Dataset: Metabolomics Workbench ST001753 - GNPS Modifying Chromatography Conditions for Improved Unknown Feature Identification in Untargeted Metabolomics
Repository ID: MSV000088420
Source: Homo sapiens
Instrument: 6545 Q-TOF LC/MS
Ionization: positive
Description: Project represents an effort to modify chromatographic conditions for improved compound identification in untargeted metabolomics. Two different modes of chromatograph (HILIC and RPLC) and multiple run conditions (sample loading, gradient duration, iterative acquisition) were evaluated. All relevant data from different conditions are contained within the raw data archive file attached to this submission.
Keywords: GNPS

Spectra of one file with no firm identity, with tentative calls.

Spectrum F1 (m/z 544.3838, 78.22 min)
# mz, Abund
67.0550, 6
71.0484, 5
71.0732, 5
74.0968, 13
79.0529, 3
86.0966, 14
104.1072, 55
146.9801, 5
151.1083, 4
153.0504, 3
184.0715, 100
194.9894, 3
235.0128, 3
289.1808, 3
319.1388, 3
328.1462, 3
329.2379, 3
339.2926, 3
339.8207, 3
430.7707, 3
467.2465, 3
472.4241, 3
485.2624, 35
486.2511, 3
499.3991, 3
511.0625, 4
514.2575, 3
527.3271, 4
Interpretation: By mass alone: 104.1072 C5H14NO+, 86.0966 C5H12N+, 74.0968 C4H12N+, 67.0550 C5H7+. Possible markers: 104.1072 (choline).

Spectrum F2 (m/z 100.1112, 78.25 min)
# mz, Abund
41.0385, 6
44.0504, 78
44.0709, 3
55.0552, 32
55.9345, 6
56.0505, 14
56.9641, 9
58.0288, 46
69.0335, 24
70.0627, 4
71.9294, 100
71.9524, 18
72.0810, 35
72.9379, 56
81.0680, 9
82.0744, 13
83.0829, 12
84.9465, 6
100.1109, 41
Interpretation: Ion C6H14N+, likely [M+H]+ of C6H13N; structure open.

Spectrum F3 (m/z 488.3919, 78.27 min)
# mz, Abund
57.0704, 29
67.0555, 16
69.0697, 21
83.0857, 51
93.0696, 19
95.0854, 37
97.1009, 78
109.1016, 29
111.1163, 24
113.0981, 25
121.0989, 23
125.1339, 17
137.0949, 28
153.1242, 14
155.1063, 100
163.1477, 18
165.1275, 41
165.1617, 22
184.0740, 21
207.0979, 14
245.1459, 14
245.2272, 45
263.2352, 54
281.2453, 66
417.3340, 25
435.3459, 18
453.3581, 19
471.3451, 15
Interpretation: By mass alone: 163.1477 C12H19+, 111.1163 C8H15+, 109.1016 C8H13+, 97.1009 C7H13+, 95.0854 C7H11+, 93.0696 C7H9+, 83.0857 C6H11+, 69.0697 C5H9+, 57.0704 C4H9+. Candidate ion formulas, none certain: C27H54NO6+, score 0.20.

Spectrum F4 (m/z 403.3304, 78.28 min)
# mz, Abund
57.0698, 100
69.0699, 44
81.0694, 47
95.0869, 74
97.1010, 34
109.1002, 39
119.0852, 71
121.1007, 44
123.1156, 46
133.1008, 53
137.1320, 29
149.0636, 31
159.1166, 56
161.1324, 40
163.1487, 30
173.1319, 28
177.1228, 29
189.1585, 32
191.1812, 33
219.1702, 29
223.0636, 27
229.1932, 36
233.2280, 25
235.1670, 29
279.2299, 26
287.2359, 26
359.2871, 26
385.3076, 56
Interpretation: By mass alone: 173.1319 C13H17+, 163.1487 C12H19+, 161.1324 C12H17+, 159.1166 C12H15+, 137.1320 C10H17+, 133.1008 C10H13+, 121.1007 C9H13+, 119.0852 C9H11+, 97.1010 C7H13+, 81.0694 C6H9+, 69.0699 C5H9+, 57.0698 C4H9+.

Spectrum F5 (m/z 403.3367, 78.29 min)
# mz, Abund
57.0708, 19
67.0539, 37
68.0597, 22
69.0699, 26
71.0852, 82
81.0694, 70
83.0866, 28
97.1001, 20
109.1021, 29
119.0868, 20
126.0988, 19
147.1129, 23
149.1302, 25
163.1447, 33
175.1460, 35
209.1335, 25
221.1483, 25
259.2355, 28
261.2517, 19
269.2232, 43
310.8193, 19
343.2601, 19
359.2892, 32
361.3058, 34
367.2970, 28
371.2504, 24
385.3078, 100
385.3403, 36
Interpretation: By mass alone: 109.1021 C8H13+, 97.1001 C7H13+, 83.0866 C6H11+, 81.0694 C6H9+, 71.0852 C5H11+, 69.0699 C5H9+, 67.0539 C5H7+, 57.0708 C4H9+.

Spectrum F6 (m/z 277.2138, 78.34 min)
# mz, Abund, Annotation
43.0181, 41, C2H3O+
55.0538, 56, C4H7+
56.9642, 42, 
57.0694, 27, C4H9+
67.0547, 65, C5H7+
69.0706, 96, C5H9+
70.9500, 29, 
81.0705, 59, C6H9+
83.0489, 53, C5H7O+
93.0701, 100, C7H9+
95.0851, 98, C7H11+
105.0670, 35, 
107.0868, 43, 
109.1004, 29, C8H13+
117.0683, 33, 
121.0998, 76, 
131.0852, 43, 
135.1163, 69, C10H15+
136.1178, 28, 
149.0619, 26, 
161.1298, 77, 
168.8662, 31, 
171.1146, 32, 
195.1341, 42, C10H20NaO2+ loss of C6H10
227.8253, 37, 
235.1678, 39, C13H24NaO2+ loss of C3H6
262.2386, 27, 
277.2123, 63, C16H30NaO2+ precursor
Interpretation: Tentative composition C16H30NaO2+. Estimated probability 0.66.

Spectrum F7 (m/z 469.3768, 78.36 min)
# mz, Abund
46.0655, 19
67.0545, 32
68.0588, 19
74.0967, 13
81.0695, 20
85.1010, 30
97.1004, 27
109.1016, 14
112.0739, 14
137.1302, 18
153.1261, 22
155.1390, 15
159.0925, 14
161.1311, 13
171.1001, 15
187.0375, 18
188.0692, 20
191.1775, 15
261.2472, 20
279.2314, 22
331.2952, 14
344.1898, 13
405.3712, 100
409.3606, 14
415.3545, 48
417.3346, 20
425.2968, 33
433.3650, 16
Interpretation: By mass alone: 109.1016 C8H13+, 97.1004 C7H13+, 85.1010 C6H13+, 81.0695 C6H9+, 74.0967 C4H12N+, 67.0545 C5H7+, 46.0655 C2H8N+.

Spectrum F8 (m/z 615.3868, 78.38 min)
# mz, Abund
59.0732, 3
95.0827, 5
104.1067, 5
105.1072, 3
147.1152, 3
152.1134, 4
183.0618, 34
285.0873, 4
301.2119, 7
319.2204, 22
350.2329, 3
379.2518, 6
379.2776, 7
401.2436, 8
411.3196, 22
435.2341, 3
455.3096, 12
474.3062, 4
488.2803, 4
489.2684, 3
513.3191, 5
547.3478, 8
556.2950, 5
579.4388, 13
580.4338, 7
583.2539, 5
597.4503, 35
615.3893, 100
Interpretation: By mass alone: 104.1067 C5H14NO+. Possible markers: 104.1067 (choline).
